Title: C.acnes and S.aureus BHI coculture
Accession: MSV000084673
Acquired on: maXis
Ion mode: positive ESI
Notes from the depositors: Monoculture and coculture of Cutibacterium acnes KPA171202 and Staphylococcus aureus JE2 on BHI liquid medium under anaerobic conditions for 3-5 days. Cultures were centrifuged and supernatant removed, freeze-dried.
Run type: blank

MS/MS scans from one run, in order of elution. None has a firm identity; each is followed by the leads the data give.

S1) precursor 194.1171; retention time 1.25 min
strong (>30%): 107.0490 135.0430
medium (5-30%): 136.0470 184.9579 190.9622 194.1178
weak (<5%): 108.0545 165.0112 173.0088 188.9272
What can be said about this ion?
Tentative composition C11H16NO2+. A better scan would help confirm this. Confidence 0.79.
Annotated peaks: 107.0490: C7H7O+ loss of C4H9NO; 135.0430: C8H7O2+ loss of C3H9N; 194.1178: C11H16NO2+ (precursor)

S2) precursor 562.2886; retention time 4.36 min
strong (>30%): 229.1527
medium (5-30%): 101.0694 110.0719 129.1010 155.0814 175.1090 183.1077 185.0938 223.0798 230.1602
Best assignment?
Likely formula C24H43N5O8S ([M+H]+, ion C24H44N5O8S+). A better scan would help confirm this. Confidence 0.82.
Annotated peaks: 129.1010: C6H13N2O+; 155.0814: C7H11N2O2+; 183.1077: C4H15N4O4+; 185.0938: C11H11N3+•; 223.0798: C8H15O7+; 230.1602: C9H20N5O2+

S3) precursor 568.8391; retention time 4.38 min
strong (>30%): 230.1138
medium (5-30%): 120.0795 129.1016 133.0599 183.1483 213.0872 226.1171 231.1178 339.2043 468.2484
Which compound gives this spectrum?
Small ions: 129.1016 C6H13N2O+, 120.0795 C8H10N+.

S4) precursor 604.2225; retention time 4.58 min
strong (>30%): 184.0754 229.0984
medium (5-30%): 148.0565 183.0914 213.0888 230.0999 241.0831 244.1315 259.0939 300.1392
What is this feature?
Unassigned.

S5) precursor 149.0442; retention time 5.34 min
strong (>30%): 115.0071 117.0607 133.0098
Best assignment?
Likely formula C5H8O5 ([M+H]+, ion C5H9O5+). Much of the strong signal is not assigned to this ion.

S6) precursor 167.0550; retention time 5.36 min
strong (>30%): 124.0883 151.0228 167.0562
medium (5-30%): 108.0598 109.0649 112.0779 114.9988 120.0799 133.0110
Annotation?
Not annotated.

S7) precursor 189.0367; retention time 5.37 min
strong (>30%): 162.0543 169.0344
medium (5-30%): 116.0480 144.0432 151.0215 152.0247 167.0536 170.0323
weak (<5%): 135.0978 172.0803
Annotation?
The ion is C5H10NaO6+. Another ion of the same compound would help confirm this. Much of the strong signal is not assigned to this ion.

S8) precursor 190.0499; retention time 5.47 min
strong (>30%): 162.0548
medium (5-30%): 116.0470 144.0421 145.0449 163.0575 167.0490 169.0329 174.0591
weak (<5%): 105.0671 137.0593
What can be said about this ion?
Tentative composition C10H8NO3+. This spectrum alone may not be enough to confirm it. Confidence 0.62.
Annotated peaks: 162.0548: C9H8NO2+ loss of CO
Structure candidates for C10H7NO3 [M+H]+, most likely first: Kynurenic acid, O=C(O)c1cc(=O)c2ccccc2[nH]1: 43%; 8-hydroxy-2-quinolinecarboxylic acid, O=C(O)c1ccc2cccc(O)c2n1: 3%; other: 54%

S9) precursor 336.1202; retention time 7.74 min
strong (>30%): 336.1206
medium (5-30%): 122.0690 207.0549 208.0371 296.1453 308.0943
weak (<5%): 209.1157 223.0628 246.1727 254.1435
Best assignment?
The ion is C18H19NNaO4+. Another ion of the same compound would help confirm this.

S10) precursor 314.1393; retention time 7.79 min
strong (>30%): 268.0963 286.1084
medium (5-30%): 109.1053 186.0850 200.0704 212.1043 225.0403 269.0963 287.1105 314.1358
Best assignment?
Likely Coumarin 314, CCOC(=O)c1cc2cc3c4c(c2oc1=O)CCCN4CCC3 (C18H19NO4, [M+H]+). A better scan would help confirm this. Confidence 0.78.
Annotated peaks: 200.0704: C12H10NO2+ loss of C6H10O2; 212.1043: C11H16O4+•; 268.0963: C16H14NO3+ loss of C2H6O; 314.1358: C18H20NO4+ (precursor)
Structure candidates for C18H19NO4 [M+H]+, most likely first: Coumarin 314, CCOC(=O)c1cc2cc3c4c(c2oc1=O)CCCN4CCC3: 78%; other: 22%

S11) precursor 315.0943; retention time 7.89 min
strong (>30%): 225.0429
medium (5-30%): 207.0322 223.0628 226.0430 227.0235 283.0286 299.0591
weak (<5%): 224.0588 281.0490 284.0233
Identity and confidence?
Likely siloxane background ion. Confidence 0.95.

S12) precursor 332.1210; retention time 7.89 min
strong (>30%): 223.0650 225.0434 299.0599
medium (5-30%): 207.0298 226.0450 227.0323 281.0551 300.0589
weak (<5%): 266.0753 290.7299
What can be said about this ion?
Likely siloxane background ion. Confidence 0.95.

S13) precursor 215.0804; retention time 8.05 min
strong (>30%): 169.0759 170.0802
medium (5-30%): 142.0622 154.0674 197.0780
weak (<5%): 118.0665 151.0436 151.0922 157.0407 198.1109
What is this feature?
Likely formula C12H10N2O2 ([M+H]+, ion C12H11N2O2+). A better scan would help confirm this. Confidence 0.80.
Annotated peaks: 169.0759: C11H9N2+ loss of CH2O2
Structure candidates for C12H10N2O2 [M+H]+, most likely first: 4,9-dihydro-3H-pyrido[3,4-b]indole-3-carboxylic acid, O=C(O)C1Cc2c([nH]c3ccccc23)C=N1: 29%; other: 71%

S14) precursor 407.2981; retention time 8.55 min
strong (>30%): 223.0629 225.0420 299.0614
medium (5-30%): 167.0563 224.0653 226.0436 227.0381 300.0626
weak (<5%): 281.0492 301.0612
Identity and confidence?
Likely siloxane background ion. Confidence 0.95.

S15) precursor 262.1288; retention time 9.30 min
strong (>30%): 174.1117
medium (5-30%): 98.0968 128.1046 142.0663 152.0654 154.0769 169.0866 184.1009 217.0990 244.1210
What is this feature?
Likely formula C11H19NO6 ([M+H]+, ion C11H20NO6+). Likely class: Carboxylic acids and derivatives. Confidence 0.78.
Annotated peaks: 98.0968: C6H12N+ loss of C5H8O6; 174.1117: C8H16NO3+ loss of C3H4O3

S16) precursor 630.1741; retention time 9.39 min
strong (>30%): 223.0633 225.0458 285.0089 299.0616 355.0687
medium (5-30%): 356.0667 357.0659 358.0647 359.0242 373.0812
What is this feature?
Likely siloxane background ion. Confidence 0.95.

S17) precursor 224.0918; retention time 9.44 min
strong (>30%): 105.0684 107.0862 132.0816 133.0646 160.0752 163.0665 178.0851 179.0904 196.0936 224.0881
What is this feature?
Likely formula C11H13NO4 ([M+H]+, ion C11H14NO4+).

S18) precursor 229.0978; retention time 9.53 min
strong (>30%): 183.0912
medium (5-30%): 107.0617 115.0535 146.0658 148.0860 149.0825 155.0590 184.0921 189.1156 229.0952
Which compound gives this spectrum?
Neutral losses: CH2O2 to 183.0912. Small ions: 115.0535 C9H7+. Tentative formulas, best first: C13H13N2O2+ 0.44.

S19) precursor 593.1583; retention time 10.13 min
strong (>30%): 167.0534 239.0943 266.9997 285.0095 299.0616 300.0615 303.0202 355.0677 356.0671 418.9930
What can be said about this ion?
Likely siloxane background ion. Confidence 0.95.

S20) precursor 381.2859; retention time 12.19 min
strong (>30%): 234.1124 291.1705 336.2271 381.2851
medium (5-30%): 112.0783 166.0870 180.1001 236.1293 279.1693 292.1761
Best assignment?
Neutral losses: C2H7N to 336.2271.

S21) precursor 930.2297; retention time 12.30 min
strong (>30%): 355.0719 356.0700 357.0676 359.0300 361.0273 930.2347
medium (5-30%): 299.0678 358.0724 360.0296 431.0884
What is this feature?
Likely siloxane background ion. A better scan would help confirm this. Confidence 0.93.

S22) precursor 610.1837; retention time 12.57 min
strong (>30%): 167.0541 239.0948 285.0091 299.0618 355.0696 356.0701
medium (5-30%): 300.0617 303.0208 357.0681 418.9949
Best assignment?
Likely siloxane background ion. A better scan would help confirm this. Confidence 0.93.

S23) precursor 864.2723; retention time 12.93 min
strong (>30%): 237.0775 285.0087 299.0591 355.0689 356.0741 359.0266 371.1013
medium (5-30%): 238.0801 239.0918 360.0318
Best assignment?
Likely siloxane background ion. Confidence 0.95.
